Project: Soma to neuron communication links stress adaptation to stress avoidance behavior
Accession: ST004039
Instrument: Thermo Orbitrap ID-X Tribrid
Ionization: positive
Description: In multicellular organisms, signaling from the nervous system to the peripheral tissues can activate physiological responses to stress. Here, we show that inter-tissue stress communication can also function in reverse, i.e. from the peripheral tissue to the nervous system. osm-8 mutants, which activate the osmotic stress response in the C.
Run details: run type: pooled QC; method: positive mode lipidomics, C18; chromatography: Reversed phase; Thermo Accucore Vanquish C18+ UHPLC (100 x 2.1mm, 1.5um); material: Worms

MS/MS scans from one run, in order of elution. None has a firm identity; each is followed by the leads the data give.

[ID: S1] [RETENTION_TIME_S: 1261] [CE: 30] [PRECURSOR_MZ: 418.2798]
88.112,999 [C5H14N+]
102.128,355 [C6H16N+]
212.260,250
265.963,237
338.656,255
Result: Tentative composition C21H40NO7+. Confidence 0.54.

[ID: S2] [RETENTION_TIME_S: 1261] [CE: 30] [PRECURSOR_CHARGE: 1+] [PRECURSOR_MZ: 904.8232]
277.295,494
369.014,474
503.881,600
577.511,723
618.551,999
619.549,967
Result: Tentative composition C57H108NO6+. The selected precursor is its M+2 isotope peak.

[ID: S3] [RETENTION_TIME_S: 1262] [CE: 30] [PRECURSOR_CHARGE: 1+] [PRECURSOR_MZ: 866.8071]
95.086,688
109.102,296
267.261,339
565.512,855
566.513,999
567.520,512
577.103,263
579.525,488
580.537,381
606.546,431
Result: Tentative composition C54H106NO6+. Likely class: Glycerolipids. The selected precursor is its M+2 isotope peak. Confidence 0.86.

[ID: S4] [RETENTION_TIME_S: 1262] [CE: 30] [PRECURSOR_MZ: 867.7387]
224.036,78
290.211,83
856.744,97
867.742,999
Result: Tentative composition C54H100NaO6+. A better scan would help confirm this.

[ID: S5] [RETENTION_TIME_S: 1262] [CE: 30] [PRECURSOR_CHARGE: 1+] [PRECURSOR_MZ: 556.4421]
89.060,886 [C4H9O2+]
133.086,999 [C6H13O3+]
177.113,225 [C8H17O4+]
186.026,153
196.836,141
371.230,233
497.478,165
Result: [M+NH4]+ of C28H58O9; probably Octaethylene glycol monododecyl ether, CCCCCCCCCCCCOCCOCCOCCOCCOCCOCCOCCOCCO or a near isomer. Confidence 0.74.
Candidates for C28H58O9 [M+NH4]+, with the chance of each: Octaethylene glycol monododecyl ether, CCCCCCCCCCCCOCCOCCOCCOCCOCCOCCOCCOCCO (74%); other (26%)

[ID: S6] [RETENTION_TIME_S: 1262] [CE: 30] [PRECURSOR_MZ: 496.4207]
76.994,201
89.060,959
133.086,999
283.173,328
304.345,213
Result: C26H58NO7+; most likely C26H54O7 as [M+NH4]+. No structure assigned. Confidence 0.71.
Candidates for C26H54O7 [M+NH4]+, with the chance of each: 3,6,9,12,15,18-Hexaoxadotriacontan-1-ol, CCCCCCCCCCCCCCOCCOCCOCCOCCOCCOCCO (18%); other (82%)

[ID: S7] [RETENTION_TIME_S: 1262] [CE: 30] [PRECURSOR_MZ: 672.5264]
72.064,258
89.060,999 [C4H9O2+]
133.086,764 [C6H13O3+]
304.780,271
Result: C34H74NO11+; most likely C34H70O11 as [M+NH4]+. No structure assigned. A better scan would help confirm this. Confidence 0.78.
Candidates for C34H70O11 [M+NH4]+, with the chance of each: CCCCCCCCCCCCCCOCCOCCOCCOCCOCCOCCOCCOCCOCCOCCO (32%); other (68%)

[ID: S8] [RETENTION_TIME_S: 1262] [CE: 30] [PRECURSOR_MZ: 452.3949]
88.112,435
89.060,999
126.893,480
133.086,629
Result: Tentative composition C24H54NO6+. Likely class: Organooxygen compounds. A better scan would help confirm this. Confidence 0.78.

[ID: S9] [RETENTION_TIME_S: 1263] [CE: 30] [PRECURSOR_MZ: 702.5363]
89.060,922 [C4H9O2+]
133.086,999 [C6H13O3+]
177.112,298 [C8H17O4+]
291.152,226
299.778,231
Result: C35H76NO12+; most likely C35H72O12 as [M+NH4]+. No structure assigned. Likely class: Organooxygen compounds. Confidence 0.72.

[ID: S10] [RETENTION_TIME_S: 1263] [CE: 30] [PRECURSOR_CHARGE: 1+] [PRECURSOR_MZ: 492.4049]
88.112,47 [C5H14N+]
93.925,26
102.127,999 [C6H16N+]
130.900,25
175.907,24
461.696,27
Result: Tentative composition C30H54NO4+. Confidence 0.63.

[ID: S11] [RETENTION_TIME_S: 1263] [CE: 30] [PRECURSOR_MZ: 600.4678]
88.111,190
89.059,999 [C4H9O2+]
133.086,665 [C6H13O3+]
170.945,169
177.113,196 [C8H17O4+]
240.036,140
294.040,197
367.214,165
Result: [M+NH4]+ of C30H62O10; probably Polidocanol, CCCCCCCCCCCCOCCOCCOCCOCCOCCOCCOCCOCCOCCO or a near isomer. Confidence 0.78.
Candidates for C30H62O10 [M+NH4]+, with the chance of each: Polidocanol, CCCCCCCCCCCCOCCOCCOCCOCCOCCOCCOCCOCCOCCO (78%); other (22%)

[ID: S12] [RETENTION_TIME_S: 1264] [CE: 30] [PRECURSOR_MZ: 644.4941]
77.984,276
89.060,999 [C4H9O2+]
133.086,909 [C6H13O3+]
419.046,308
459.278,368 [C20H43O11+]
Result: [M+NH4]+ of C32H66O11; a weak lead is CCCCCCCCCCCCOCCOCCOCCOCCOCCOCCOCCOCCOCCOCCO or something close to it. Confidence 0.52.
Candidates for C32H66O11 [M+NH4]+, with the chance of each: CCCCCCCCCCCCOCCOCCOCCOCCOCCOCCOCCOCCOCCOCCO (52%); CCCCCCCOCCOCCOCCOCCOCCOCCOCCOCCOCCOCCOCCCCC (6%); other (42%)

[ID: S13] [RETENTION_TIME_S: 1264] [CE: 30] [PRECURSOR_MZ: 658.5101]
89.060,876 [C4H9O2+]
133.086,999 [C6H13O3+]
177.112,286 [C8H17O4+]
398.302,153
Result: C33H72NO11+; most likely C33H68O11 as [M+NH4]+. No structure assigned. Confidence 0.84.
Candidates for C33H68O11 [M+NH4]+, with the chance of each: C13-Alcohol-10-ethoxylate, CCCCCCCCCCCCCOCCOCCOCCOCCOCCOCCOCCOCCOCCOCCO (22%); other (78%)

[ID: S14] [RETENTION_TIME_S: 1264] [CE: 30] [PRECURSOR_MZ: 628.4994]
89.060,850 [C4H9O2+]
133.086,999 [C6H13O3+]
415.256,267
537.741,241
Result: C32H70NO10+; most likely C32H66O10 as [M+NH4]+. No structure assigned. Confidence 0.72.
Candidates for C32H66O10 [M+NH4]+, with the chance of each: CCCCCCCCCCCCCCOCCOCCOCCOCCOCCOCCOCCOCCOCCO (26%); CCCCCCCCOCCOCCOCCOCCOCCOCCOCCOCCOCCOCCCCCC (5%); CCCCCCCOCCOCCOCCOCCOCCOCCOCCOCCOCCOCCCCCCC (4%); other (65%)

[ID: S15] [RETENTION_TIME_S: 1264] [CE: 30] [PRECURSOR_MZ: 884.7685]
95.085,508 [C7H11+]
121.101,382 [C9H13+]
123.117,381 [C9H15+]
325.384,381
588.507,381
616.537,461
884.773,999 [C56H102NO6+ (precursor)]
Result: C56H102NO6+; most likely C56H98O6 as [M+NH4]+. No structure assigned. Likely class: Glycerolipids. A better scan would help confirm this. Confidence 0.83.
